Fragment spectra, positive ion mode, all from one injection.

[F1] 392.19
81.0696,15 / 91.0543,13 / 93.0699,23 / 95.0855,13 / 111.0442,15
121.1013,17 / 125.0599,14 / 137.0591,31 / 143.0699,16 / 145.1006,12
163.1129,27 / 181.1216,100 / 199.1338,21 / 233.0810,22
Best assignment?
Fragments with one fitting formula: 143.0699 C7H11O3+, 125.0599 C7H9O2+, 121.1013 C9H13+, 111.0442 C6H7O2+, 95.0855 C7H11+, 93.0699 C7H9+, 91.0543 C7H7+, 81.0696 C6H9+. Retention 4.1 min.

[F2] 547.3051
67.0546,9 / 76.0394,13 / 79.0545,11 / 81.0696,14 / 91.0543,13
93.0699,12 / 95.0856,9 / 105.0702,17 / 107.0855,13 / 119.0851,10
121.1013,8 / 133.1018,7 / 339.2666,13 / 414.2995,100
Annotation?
Fragments with one fitting formula: 121.1013 C9H13+, 119.0851 C9H11+, 107.0855 C8H11+, 105.0702 C8H9+, 95.0856 C7H11+, 93.0699 C7H9+, 91.0543 C7H7+, 81.0696 C6H9+, 79.0545 C6H7+, 76.0394 C2H6NO2+, 67.0546 C5H7+. Retention 4.1 min.

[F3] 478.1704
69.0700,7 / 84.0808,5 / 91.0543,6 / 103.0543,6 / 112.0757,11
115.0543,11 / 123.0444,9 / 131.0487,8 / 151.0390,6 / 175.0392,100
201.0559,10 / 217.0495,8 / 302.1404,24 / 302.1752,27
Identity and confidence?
Fragments with one fitting formula: 131.0487 C9H7O+, 123.0444 C7H7O2+, 115.0543 C9H7+, 112.0757 C6H10NO+, 103.0543 C8H7+, 91.0543 C7H7+, 84.0808 C5H10N+, 69.0700 C5H9+. Retention 4.1 min.

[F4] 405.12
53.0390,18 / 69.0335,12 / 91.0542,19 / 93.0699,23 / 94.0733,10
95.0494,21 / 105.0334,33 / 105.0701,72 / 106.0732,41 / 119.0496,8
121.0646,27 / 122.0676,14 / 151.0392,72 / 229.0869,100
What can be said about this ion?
Fragments with one fitting formula: 121.0646 C8H9O+, 105.0701 C8H9+, 95.0494 C6H7O+, 93.0699 C7H9+, 91.0542 C7H7+, 69.0335 C4H5O+, 53.0390 C4H5+. Possible markers: 91.0542 (benzyl or tropylium). Retention 4.1 min.

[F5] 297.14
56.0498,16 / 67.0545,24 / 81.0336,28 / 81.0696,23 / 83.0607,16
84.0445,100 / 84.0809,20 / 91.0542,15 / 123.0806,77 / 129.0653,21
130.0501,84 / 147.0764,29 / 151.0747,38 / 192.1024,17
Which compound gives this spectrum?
Fragments with one fitting formula: 147.0764 C5H11N2O3+, 130.0501 C5H8NO3+, 91.0542 C7H7+, 84.0809 C5H10N+, 84.0445 C4H6NO+, 83.0607 C4H7N2+, 81.0696 C6H9+, 81.0336 C5H5O+, 67.0545 C5H7+, 56.0498 C3H6N+. Possible markers: 84.0809 (lysine or pipecolate immonium), 84.0445 (glutamate or glutamine fragment). Retention 4.2 min.

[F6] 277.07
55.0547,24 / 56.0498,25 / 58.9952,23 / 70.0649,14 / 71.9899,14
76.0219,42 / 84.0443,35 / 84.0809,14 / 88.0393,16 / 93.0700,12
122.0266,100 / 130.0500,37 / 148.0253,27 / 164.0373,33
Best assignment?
Fragments with one fitting formula: 130.0500 C5H8NO3+, 93.0700 C7H9+, 88.0393 C3H6NO2+, 84.0809 C5H10N+, 84.0443 C4H6NO+, 70.0649 C4H8N+, 56.0498 C3H6N+, 55.0547 C4H7+. Possible markers: 84.0443 (glutamate or glutamine fragment). Retention 4.2 min.

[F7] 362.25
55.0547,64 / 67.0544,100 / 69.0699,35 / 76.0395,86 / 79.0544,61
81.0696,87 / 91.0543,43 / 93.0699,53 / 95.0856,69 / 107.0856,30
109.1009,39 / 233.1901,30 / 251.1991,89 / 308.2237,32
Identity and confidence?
Fragments with one fitting formula: 109.1009 C8H13+, 107.0856 C8H11+, 95.0856 C7H11+, 93.0699 C7H9+, 91.0543 C7H7+, 81.0696 C6H9+, 79.0544 C6H7+, 76.0395 C2H6NO2+, 69.0699 C5H9+, 67.0544 C5H7+, 55.0547 C4H7+. Possible markers: 91.0543 (benzyl or tropylium). Retention 4.2 min.

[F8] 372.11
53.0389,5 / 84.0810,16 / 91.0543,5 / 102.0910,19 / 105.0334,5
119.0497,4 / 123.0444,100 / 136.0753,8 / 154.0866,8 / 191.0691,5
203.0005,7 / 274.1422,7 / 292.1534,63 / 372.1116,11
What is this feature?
Fragments with one fitting formula: 154.0866 C8H12NO2+, 136.0753 C8H10NO+, 123.0444 C7H7O2+, 102.0910 C5H12NO+, 91.0543 C7H7+, 84.0810 C5H10N+, 53.0389 C4H5+. Possible markers: 84.0810 (lysine or pipecolate immonium). Retention 4.2 min.

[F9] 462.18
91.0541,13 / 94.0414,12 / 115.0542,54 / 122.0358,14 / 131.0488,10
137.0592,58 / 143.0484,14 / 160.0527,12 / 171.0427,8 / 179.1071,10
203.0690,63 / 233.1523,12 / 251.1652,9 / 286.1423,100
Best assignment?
Fragments with one fitting formula: 131.0488 C9H7O+, 115.0542 C9H7+, 91.0541 C7H7+. Retention 4.2 min.

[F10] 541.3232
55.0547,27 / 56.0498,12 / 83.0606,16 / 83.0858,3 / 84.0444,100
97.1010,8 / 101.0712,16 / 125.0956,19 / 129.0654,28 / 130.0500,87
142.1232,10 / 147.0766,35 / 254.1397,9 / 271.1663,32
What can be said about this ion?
Fragments with one fitting formula: 147.0766 C5H11N2O3+, 142.1232 C8H16NO+, 130.0500 C5H8NO3+, 129.0654 C5H9N2O2+, 125.0956 C8H13O+, 101.0712 C4H9N2O+, 97.1010 C7H13+, 84.0444 C4H6NO+, 83.0606 C4H7N2+, 56.0498 C3H6N+, 55.0547 C4H7+. Possible markers: 84.0444 (glutamate or glutamine fragment). Retention 4.2 min.

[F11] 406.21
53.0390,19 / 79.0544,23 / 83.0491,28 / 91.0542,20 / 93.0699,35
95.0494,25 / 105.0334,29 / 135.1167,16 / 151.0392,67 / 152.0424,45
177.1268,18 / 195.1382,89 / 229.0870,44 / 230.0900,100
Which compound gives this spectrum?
Fragments with one fitting formula: 135.1167 C10H15+, 95.0494 C6H7O+, 93.0699 C7H9+, 91.0542 C7H7+, 83.0491 C5H7O+, 79.0544 C6H7+, 53.0390 C4H5+. Possible markers: 91.0542 (benzyl or tropylium). Retention 4.2 min.

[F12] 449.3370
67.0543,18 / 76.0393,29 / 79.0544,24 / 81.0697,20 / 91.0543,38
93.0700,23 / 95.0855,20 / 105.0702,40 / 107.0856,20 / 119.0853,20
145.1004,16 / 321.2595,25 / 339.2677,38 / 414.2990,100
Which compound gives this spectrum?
Fragments with one fitting formula: 119.0853 C9H11+, 107.0856 C8H11+, 105.0702 C8H9+, 95.0855 C7H11+, 93.0700 C7H9+, 91.0543 C7H7+, 81.0697 C6H9+, 79.0544 C6H7+, 76.0393 C2H6NO2+, 67.0543 C5H7+. Possible markers: 91.0543 (benzyl or tropylium). Retention 4.2 min.

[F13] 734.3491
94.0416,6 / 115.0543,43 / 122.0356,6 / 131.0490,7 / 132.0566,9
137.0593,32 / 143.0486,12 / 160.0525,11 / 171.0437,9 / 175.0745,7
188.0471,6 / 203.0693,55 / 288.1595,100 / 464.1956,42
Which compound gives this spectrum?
Fragments with one fitting formula: 115.0543 C9H7+. Retention 4.2 min.

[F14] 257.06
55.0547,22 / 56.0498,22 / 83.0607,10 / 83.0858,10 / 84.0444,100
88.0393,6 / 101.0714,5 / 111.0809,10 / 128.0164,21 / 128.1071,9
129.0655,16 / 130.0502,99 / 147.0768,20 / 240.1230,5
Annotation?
Fragments with one fitting formula: 130.0502 C5H8NO3+, 129.0655 C5H9N2O2+, 111.0809 C7H11O+, 88.0393 C3H6NO2+, 84.0444 C4H6NO+, 83.0858 C6H11+, 83.0607 C4H7N2+, 56.0498 C3H6N+, 55.0547 C4H7+. Possible markers: 84.0444 (glutamate or glutamine fragment). Retention 4.2 min.

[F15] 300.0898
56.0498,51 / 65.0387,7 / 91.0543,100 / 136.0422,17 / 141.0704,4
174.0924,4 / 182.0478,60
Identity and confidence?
Fragments with one fitting formula: 91.0543 C7H7+, 65.0387 C5H5+, 56.0498 C3H6N+. Possible markers: 91.0543 (benzyl or tropylium). Retention 4.3 min.

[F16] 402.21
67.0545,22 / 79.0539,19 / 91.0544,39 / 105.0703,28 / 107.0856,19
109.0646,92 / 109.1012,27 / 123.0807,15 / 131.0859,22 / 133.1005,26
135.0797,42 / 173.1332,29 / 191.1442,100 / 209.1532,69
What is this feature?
Fragments with one fitting formula: 131.0859 C10H11+, 123.0807 C8H11O+, 109.1012 C8H13+, 109.0646 C7H9O+, 107.0856 C8H11+, 105.0703 C8H9+, 91.0544 C7H7+, 79.0539 C6H7+, 67.0545 C5H7+. Possible markers: 91.0544 (benzyl or tropylium). Retention 4.3 min.

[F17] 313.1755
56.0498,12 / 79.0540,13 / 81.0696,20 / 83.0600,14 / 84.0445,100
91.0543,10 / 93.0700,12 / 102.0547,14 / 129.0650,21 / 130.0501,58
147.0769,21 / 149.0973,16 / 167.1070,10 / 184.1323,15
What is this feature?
Fragments with one fitting formula: 167.1070 C10H15O2+, 147.0769 C5H11N2O3+, 130.0501 C5H8NO3+, 102.0547 C4H8NO2+, 93.0700 C7H9+, 91.0543 C7H7+, 84.0445 C4H6NO+, 83.0600 C4H7N2+, 81.0696 C6H9+, 79.0540 C6H7+, 56.0498 C3H6N+. Possible markers: 84.0445 (glutamate or glutamine fragment). Retention 4.3 min.

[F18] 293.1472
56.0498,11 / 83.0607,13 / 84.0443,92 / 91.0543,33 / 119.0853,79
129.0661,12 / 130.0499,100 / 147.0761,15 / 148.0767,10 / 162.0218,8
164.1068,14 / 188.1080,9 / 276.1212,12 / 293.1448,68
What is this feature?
Fragments with one fitting formula: 164.1068 C10H14NO+, 147.0761 C5H11N2O3+, 130.0499 C5H8NO3+, 129.0661 C5H9N2O2+, 119.0853 C9H11+, 91.0543 C7H7+, 84.0443 C4H6NO+, 83.0607 C4H7N2+, 56.0498 C3H6N+. Possible markers: 91.0543 (benzyl or tropylium), 84.0443 (glutamate or glutamine fragment). Retention 4.3 min.

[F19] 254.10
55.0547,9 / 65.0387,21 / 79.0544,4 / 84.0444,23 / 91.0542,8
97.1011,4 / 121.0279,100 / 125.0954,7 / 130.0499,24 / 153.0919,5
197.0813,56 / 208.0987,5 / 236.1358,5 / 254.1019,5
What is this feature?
Fragments with one fitting formula: 130.0499 C5H8NO3+, 91.0542 C7H7+, 84.0444 C4H6NO+, 65.0387 C5H5+, 55.0547 C4H7+. Possible markers: 84.0444 (glutamate or glutamine fragment). Retention 4.3 min.

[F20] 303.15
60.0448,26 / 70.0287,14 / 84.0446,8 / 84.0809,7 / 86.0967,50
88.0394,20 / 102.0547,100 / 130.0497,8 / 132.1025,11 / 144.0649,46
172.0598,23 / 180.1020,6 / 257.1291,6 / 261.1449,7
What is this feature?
Fragments with one fitting formula: 130.0497 C5H8NO3+, 102.0547 C4H8NO2+, 88.0394 C3H6NO2+, 86.0967 C5H12N+, 84.0809 C5H10N+, 84.0446 C4H6NO+, 70.0287 C3H4NO+, 60.0448 C2H6NO+. Possible markers: 86.0967 (leucine or isoleucine immonium). Retention 4.3 min.

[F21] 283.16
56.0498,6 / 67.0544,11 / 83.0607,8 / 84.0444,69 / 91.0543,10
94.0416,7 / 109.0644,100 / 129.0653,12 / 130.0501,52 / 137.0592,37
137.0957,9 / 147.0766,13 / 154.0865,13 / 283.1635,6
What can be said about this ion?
Fragments with one fitting formula: 147.0766 C5H11N2O3+, 84.0444 C4H6NO+, 83.0607 C4H7N2+, 67.0544 C5H7+, 56.0498 C3H6N+. Possible markers: 84.0444 (glutamate or glutamine fragment). Retention 4.3 min.

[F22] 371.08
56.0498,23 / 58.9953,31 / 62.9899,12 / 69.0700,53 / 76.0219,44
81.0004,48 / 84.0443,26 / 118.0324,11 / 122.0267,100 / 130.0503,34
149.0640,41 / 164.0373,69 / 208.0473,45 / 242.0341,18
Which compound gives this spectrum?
Fragments with one fitting formula: 130.0503 C5H8NO3+, 84.0443 C4H6NO+, 69.0700 C5H9+, 56.0498 C3H6N+. Possible markers: 84.0443 (glutamate or glutamine fragment). Retention 4.3 min.

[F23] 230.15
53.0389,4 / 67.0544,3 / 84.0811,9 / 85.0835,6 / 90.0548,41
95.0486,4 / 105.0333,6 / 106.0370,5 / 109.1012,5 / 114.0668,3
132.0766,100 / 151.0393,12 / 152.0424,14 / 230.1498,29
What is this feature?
Fragments with one fitting formula: 90.0548 C3H8NO2+, 84.0811 C5H10N+. Retention 4.4 min.

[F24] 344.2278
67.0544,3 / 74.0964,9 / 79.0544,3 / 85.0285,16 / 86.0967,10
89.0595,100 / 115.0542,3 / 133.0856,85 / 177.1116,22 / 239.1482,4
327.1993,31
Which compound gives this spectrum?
Fragments with one fitting formula: 133.0856 C6H13O3+, 89.0595 C4H9O2+, 86.0967 C5H12N+, 85.0285 C4H5O2+, 74.0964 C4H12N+. Possible markers: 133.0856 (polyethylene glycol unit), 89.0595 (polyethylene glycol unit). Retention 4.4 min.

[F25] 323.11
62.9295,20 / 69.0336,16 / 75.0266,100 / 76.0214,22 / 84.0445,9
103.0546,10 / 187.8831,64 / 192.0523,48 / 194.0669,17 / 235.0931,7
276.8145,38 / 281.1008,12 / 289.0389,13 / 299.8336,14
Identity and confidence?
Fragments with one fitting formula: 103.0546 C8H7+, 84.0445 C4H6NO+, 69.0336 C4H5O+. Retention 4.4 min.

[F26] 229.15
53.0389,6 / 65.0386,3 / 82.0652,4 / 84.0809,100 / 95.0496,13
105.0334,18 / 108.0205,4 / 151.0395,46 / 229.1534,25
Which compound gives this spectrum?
Fragments with one fitting formula: 84.0809 C5H10N+. Possible markers: 84.0809 (lysine or pipecolate immonium). Retention 4.4 min.

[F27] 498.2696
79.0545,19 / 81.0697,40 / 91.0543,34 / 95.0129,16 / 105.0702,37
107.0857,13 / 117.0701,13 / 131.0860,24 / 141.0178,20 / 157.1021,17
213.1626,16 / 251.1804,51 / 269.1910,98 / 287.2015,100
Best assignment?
Fragments with one fitting formula: 131.0860 C10H11+, 117.0701 C9H9+, 107.0857 C8H11+, 105.0702 C8H9+, 95.0129 C5H3O2+, 91.0543 C7H7+, 81.0697 C6H9+, 79.0545 C6H7+. Possible markers: 91.0543 (benzyl or tropylium). Retention 4.4 min.

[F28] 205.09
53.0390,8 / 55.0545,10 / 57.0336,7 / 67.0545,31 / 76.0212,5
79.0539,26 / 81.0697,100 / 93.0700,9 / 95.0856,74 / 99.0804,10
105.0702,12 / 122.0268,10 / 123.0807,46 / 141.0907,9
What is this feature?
Fragments with one fitting formula: 141.0907 C8H13O2+, 99.0804 C6H11O+, 95.0856 C7H11+, 81.0697 C6H9+, 67.0545 C5H7+, 57.0336 C3H5O+, 55.0545 C4H7+, 53.0390 C4H5+. Retention 4.4 min.

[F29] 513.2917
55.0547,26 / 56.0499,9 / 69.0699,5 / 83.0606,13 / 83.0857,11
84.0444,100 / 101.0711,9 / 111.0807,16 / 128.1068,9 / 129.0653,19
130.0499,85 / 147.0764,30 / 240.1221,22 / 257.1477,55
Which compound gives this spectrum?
The ion at 257.1477 would be the monomer if this is a proton-bound dimer. Fragments with one fitting formula: 147.0764 C5H11N2O3+, 130.0499 C5H8NO3+, 128.1068 C7H14NO+, 111.0807 C7H11O+, 101.0711 C4H9N2O+, 84.0444 C4H6NO+, 83.0857 C6H11+, 83.0606 C4H7N2+, 56.0499 C3H6N+, 55.0547 C4H7+. Possible markers: 84.0444 (glutamate or glutamine fragment). Retention 4.4 min.

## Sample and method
Organism or sample type: Homo sapiens
Instrument: Q Exactive
Preparation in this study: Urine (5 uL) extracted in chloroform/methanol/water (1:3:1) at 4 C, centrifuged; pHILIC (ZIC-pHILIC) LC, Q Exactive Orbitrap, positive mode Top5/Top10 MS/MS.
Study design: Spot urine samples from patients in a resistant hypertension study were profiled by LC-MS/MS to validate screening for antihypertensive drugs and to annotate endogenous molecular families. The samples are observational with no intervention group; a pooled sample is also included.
Clinical group: resistant hypertension patients
Material: urine
Extract: chloroform/methanol/water (1:3:1)
Method: pHILIC, Q Exactive, positive mode MS/MS
Smoking: Smoker
Project: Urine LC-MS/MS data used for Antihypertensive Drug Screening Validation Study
